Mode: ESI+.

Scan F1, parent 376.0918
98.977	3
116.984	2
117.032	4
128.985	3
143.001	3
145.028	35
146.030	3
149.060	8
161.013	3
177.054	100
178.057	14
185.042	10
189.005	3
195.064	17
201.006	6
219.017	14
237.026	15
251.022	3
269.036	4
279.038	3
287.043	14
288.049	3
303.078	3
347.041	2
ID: No formula scored well. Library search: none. RT = 2.9 min

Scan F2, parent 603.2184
98.061	12 [C5H8NO+]
115.087	41 [C5H11N2O+]
116.089	3
135.041	4
163.039	19 [C9H7O3+]
187.042	3
221.104	4
232.098	3
233.103	4
234.111	22 [C13H16NO3+]
249.124	5 [C13H17N2O3+]
250.130	33 [C10H20NO6+]
251.136	20
279.062	4
295.059	27 [C17H11O5+]
296.064	5
297.075	57 [C17H13O5+]
298.078	6
323.055	100 [C18H11O6+]
324.058	21
394.127	5 [C22H20NO6+]
411.154	47 [C22H23N2O6+ (C7H12O6 lost)]
412.157	12
429.164	9 [C22H25N2O7+ (C7H10O5 lost)]
585.210	13 [C29H33N2O11+ (H2O lost)]
586.198	7
601.209	6
603.218	42 [C29H35N2O12+ (precursor)]
ID: Tentative composition C29H35N2O12+. RT = 3.3 min

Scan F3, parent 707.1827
295.059	15 [C17H11O5+]
296.063	3
297.075	2
323.055	100 [C18H11O6+]
324.058	21
325.062	3
ID: Tentative composition C32H35O18+. RT = 3.4 min

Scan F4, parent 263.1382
119.050	38 [C8H7O+ (C6H12N2O2 lost)]
131.050	8
132.051	5
147.043	100 [C9H7O2+ (C5H12N2O lost)]
148.045	7
163.037	5
189.054	12 [C11H9O3+ (C3H10N2 lost)]
ID: Tentative composition C14H19N2O3+. RT = 3.3 min

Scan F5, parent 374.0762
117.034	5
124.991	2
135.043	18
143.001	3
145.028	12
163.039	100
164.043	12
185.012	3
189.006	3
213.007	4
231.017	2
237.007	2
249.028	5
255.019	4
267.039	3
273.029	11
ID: No formula scored well. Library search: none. RT = 2.0 min

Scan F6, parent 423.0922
111.045	4 [C6H7O2+]
133.028	3
135.043	13 [C8H7O2+]
139.039	6 [C7H7O3+]
145.027	14
163.038	100 [C9H7O3+]
164.041	8
243.049	3
423.094	3 [C19H19O11+ (precursor)]
ID: Tentative composition C19H19O11+. RT = 3.0 min

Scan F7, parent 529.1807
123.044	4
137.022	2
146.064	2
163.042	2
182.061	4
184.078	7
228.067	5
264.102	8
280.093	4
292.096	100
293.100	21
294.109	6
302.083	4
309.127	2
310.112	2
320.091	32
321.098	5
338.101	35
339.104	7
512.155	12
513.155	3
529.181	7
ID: Mass differences fit NH3 to 512.155. Ranked ion formulas (unconfirmed): C18H33N4O12S+, score 0.18. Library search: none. RT = 2.7 min

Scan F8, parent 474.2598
123.044	11 [C7H7O2+]
163.039	17 [C9H7O3+]
165.053	12 [C7H7N3O2+•]
220.096	20 [C12H14NO3+]
221.100	3
222.112	100 [C12H16NO3+]
223.114	13
236.127	12 [C13H18NO3+]
237.133	2
293.186	9 [C16H25N2O3+ (C9H11NO3 lost)]
310.211	16 [C16H28N3O3+ (C9H8O3 lost)]
311.216	3
456.246	2
457.237	2
471.235	2
472.244	11
474.259	56 [C25H36N3O6+ (precursor)]
ID: Tentatively Di-dihydrocaffeoyl spermidine, O=C(CCc1ccc(O)c(O)c1)NCCCCNCCCNC(=O)CCc1ccc(O)c(O)c1 (C25H35N3O6, [M+H]+). RT = 3.2 min.
Possible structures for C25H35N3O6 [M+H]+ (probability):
- Di-dihydrocaffeoyl spermidine, O=C(CCc1ccc(O)c(O)c1)NCCCCNCCCNC(=O)CCc1ccc(O)c(O)c1, p=0.65
- NCCCCN(CCCNC(=O)CCc1ccc(O)c(O)c1)C(=O)CCc1ccc(O)c(O)c1, p=0.17
- NCCCN(CCCCNC(=O)CCc1ccc(O)c(O)c1)C(=O)CCc1ccc(O)c(O)c1, p=0.10
- NCCCNCCCCN(C(=O)CCc1ccc(O)c(O)c1)C(=O)CCc1ccc(O)c(O)c1, p=0.07
- other, p=0.01

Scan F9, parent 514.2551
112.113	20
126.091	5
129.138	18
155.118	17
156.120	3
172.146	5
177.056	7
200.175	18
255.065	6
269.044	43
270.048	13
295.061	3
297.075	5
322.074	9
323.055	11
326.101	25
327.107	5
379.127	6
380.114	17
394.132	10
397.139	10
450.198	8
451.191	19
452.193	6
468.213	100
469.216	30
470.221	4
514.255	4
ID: Mass differences fit C2H6O to 468.213. Small ions: 155.118 C8H15N2O+, 129.138 C7H17N2+, 112.113 C7H14N+. No formula scored well. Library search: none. RT = 2.9 min

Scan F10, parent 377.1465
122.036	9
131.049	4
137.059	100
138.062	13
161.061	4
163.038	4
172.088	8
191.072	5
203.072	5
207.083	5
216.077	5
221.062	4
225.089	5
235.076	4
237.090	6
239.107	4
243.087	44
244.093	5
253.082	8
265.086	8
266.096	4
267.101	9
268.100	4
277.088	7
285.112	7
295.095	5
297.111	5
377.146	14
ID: Reads as metal adduct ion. RT = 3.3 min

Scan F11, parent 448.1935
85.028	6 [C4H5O2+]
91.055	6
97.030	3
127.040	4 [C6H7O3+]
132.043	4
145.048	3
151.063	2
215.042	3
259.119	100 [C13H15N4O2+ (C6H11N3O4 lost)]
260.123	17
265.140	2
275.066	3
277.128	2
284.116	12 [C16H16N2O3+•]
301.139	11
302.125	30 [C14H16N5O3+ (C5H10N2O3 lost)]
303.123	6
319.150	2
330.152	3
406.173	24 [C18H24N5O6+ (CH2N2 lost)]
407.172	5
431.168	2
448.192	41 [C19H26N7O6+ (precursor)]
ID: Tentatively NC1=NC2NCC(CNc3ccc(C(=O)NC(CCC(=O)O)C(=O)O)cc3)NC2C(=O)N1 (C19H25N7O6, [M+H]+). RT = 1.9 min.
Possible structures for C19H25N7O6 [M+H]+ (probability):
- NC1=NC2NCC(CNc3ccc(C(=O)NC(CCC(=O)O)C(=O)O)cc3)NC2C(=O)N1, p=0.59
- other, p=0.41

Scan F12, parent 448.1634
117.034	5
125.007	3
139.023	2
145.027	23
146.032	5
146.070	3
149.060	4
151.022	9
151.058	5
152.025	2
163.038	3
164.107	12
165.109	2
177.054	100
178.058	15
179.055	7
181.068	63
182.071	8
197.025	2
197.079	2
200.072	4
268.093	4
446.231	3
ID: Ranked ion formulas (unconfirmed): C21H27N3O6P+, score 0.73. If right, neutral C21H26N3O6P, [M+H]+. If C21H27N3O6P+: main product ions: 177.054 C10H9O3+, 164.107 C10H14NO+, 149.060 C9H9O2+, 145.027 C9H5O2+, 117.034 C8H5O+. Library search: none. RT = 3.4 min

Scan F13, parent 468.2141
123.044	7 [C7H7O2+]
129.139	2
135.044	3
145.027	5
146.166	3
155.117	2
163.038	100 [C9H7O3+]
164.042	5
165.054	6 [C9H9O3+]
218.081	26 [C12H12NO3+]
219.084	5
220.097	90 [C12H14NO3+]
221.099	8
222.112	80 [C12H16NO3+]
223.114	4
234.112	12 [C13H16NO3+]
236.126	2
237.122	3
239.137	3
291.168	7 [C16H23N2O3+ (C9H7NO3 lost)]
293.186	16 [C16H25N2O3+ (C9H5NO3 lost)]
308.197	25
309.199	2
310.212	15
451.230	2
452.213	3
454.230	3
468.213	11 [C25H30N3O6+ (precursor)]
ID: Tentative composition C25H30N3O6+. RT = 3.4 min

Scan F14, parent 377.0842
89.038	4 [C7H5+]
117.035	6
118.036	6
124.991	8
135.044	26 [C8H7O2+]
136.046	5
142.999	7
145.028	13 [C9H5O2+]
146.028	4
163.038	87 [C9H7O3+]
164.042	24
165.044	5
179.029	6
185.014	8
189.009	4
197.041	8 [C7H10NaO5+ (C9H8O4 lost)]
213.003	6 [C8H5O7+ (C8H13NaO2 lost)]
215.052	22 [C7H12NaO6+ (C9H6O3 lost)]
231.018	4
237.006	4
249.027	6
255.018	14
273.031	12
274.033	6
331.076	5 [C15H16NaO7+ (CH2O2 lost)]
342.057	3
359.075	13 [C16H16NaO8+ (H2O lost)]
377.085	100 [C16H18NaO9+ (precursor)]
ID: Tentatively Chlorogenic Acid, O=C(C=Cc1ccc(O)c(O)c1)OC1CC(O)(C(=O)O)CC(O)C1O (C16H18O9, [M+Na]+). RT = 2.0 min.
Possible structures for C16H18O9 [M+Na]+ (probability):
- Chlorogenic Acid, O=C(C=Cc1ccc(O)c(O)c1)OC1CC(O)(C(=O)O)CC(O)C1O, p=0.55
- Cryptochlorogenic acid, O=C(C=Cc1ccc(O)c(O)c1)OC1C(O)CC(O)(C(=O)O)CC1O, p=0.13
- 1-Caffeoylquinic acid, O=C(C=Cc1ccc(O)c(O)c1)OC1(C(=O)O)CC(O)C(O)C(O)C1, p=0.05
- other, p=0.27

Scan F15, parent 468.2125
84.083	4
112.112	21 [C7H14N+]
126.090	5
129.139	28 [C7H17N2+]
147.055	4 [C8H7N2O+]
155.116	10
163.037	5
172.142	3
183.146	8
200.175	20 [C10H22N3O+]
255.063	5
269.044	68 [C15H9O5+ (C10H21N3O lost)]
270.048	9
295.061	5 [C17H11O5+ (C8H19N3O lost)]
297.080	4
322.076	4
323.054	10 [C18H11O6+ (C7H19N3 lost)]
325.096	4
326.100	23 [C18H16NO5+ (C7H14N2O lost)]
327.110	6
340.081	4 [C18H14NO6+ (C7H16N2 lost)]
380.116	13
381.119	4
394.131	14
397.136	10 [C21H21N2O6+ (C4H9N lost)]
450.205	9
451.186	12 [C25H27N2O6+ (NH3 lost)]
468.213	100 [C25H30N3O6+ (precursor)]
ID: Tentative composition C25H30N3O6+. RT = 2.3 min

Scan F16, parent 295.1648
91.054	4
98.976	8
116.987	3
118.041	2
119.049	15 [C8H7O+ (C7H16N2O3 lost)]
132.020	2
134.998	3
136.052	3
137.059	4
145.026	3
145.047	2
146.035	3
147.044	35 [C9H7O2+ coumaroyl acylium]
148.047	4
149.023	3
158.998	3
160.016	15
164.048	5
175.038	68
176.040	10
179.070	11 [C10H11O3+ from *C=Cc1cc(OC)c(O)c(OC)c1]
180.072	3
192.042	8
193.051	2
194.070	2
207.064	100 [C11H11O4+ from *C(=O)C=Cc1cc(OC)c(O)c(OC)c1]
208.068	8
235.079	2
ID: [M+H]+ of C15H22N2O4, probably Sinapoylputrescine, COc1cc(C=CC(=O)NCCCCN)cc(OC)c1O. RT = 3.1 min.
Possible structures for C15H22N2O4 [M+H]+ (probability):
- Sinapoylputrescine, COc1cc(C=CC(=O)NCCCCN)cc(OC)c1O, p=0.76
- other, p=0.24

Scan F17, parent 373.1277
119.047	13
137.059	100 [C8H9O2+]
145.028	14 [C9H5O2+]
145.065	9 [C10H9O+]
146.030	13
147.041	35
150.066	21 [C9H10O2+•]
161.059	8 [C10H9O2+]
173.058	26
177.054	47 [C10H9O3+ (C10H12O4 lost)]
178.056	22
179.060	14
193.050	16 [C10H9O4+ (C10H12O3 lost)]
201.053	62 [C12H9O3+ (C8H12O4 lost)]
204.042	14 [C11H8O4+•]
205.062	11
207.064	12 [C11H11O4+ (C9H10O3 lost)]
219.064	22 [C12H11O4+ (C8H10O3 lost)]
237.088	12
250.063	9
265.086	18 [C17H13O3+ (C3H8O4 lost)]
279.066	8 [C17H11O4+ (C3H10O3 lost)]
282.088	9
283.097	13 [C17H15O4+ (C3H6O3 lost)]
293.079	15 [C18H13O4+ (C2H8O3 lost)]
307.095	11 [C19H15O4+ (CH6O3 lost)]
323.094	15
325.106	17 [C19H17O5+ (CH4O2 lost)]
ID: Ion C20H21O7+, likely [M+H]+ of C20H20O7; structure open. RT = 3.4 min.
Possible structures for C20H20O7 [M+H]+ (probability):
- COc1cc(C2OC(=O)C3C(c4ccc(O)c(OC)c4)OCC23)ccc1O, p=0.15
- nocomtal, COc1cc(C2Oc3cc(C=CC=O)cc(OC)c3OC2CO)ccc1O, p=0.07
- other, p=0.78

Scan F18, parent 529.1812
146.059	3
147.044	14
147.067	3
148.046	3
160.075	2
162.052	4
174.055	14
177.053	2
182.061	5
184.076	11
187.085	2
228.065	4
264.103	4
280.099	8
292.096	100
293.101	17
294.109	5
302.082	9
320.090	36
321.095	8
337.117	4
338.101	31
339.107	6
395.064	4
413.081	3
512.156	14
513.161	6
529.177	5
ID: Mass differences fit NH3 to 512.156. Ranked ion formulas (unconfirmed): C26H29N2O10+, score 0.50; C18H33N4O12S+, score 0.19. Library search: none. RT = 3.1 min

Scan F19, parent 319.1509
111.057	3
126.067	2
132.044	6 [C8H6NO+ (C6H13N5O2 lost)]
132.079	2
134.061	3
140.082	4
150.054	5 [C8H8NO2+ (C6H11N5O lost)]
151.060	4 [C6H7N4O+ (C8H12N2O2 lost)]
176.070	3
187.087	3
203.081	2
230.090	3
231.076	32 [C12H11N2O3+ (C2H8N4 lost)]
232.080	4
233.091	2
233.139	9 [C12H17N4O+ (C2H2N2O2 lost)]
242.092	3
257.103	5 [C13H13N4O2+ (CH6N2O lost)]
259.118	34 [C13H15N4O2+ (CH4N2O lost)]
260.117	4
277.129	100 [C13H17N4O3+ (CH2N2 lost)]
278.132	12
279.137	2
284.115	14 [C14H14N5O2+ (H2O + NH3 lost)]
285.113	2
302.124	31 [C14H16N5O3+ (NH3 lost)]
303.129	5
319.149	8 [C14H19N6O3+ (precursor)]
ID: Tentative composition C14H19N6O3+. This scan alone may not settle the call. RT = 1.9 min

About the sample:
Source given for the study: food metagenome
Acquired on: maXis
Study design: Untargeted LC-MS/MS profiling of many fruit, vegetable and mixed food items from the Global FoodOmics project, each extracted with ethanol. The design is a catalogue of different foods, with blanks and standard mixes.
Preparation in this study: Standard ethanol extraction of food; C18 reversed-phase UHPLC, Bruker maXis Impact QTOF, positive polarity LC-MS/MS.
Method: C18 UHPLC, positive mode, maXis Impact
Material: Eggplant_raw
Extract: ethanol
Title: GFOP - Food - plate26 fruit/veg mixed
Accession: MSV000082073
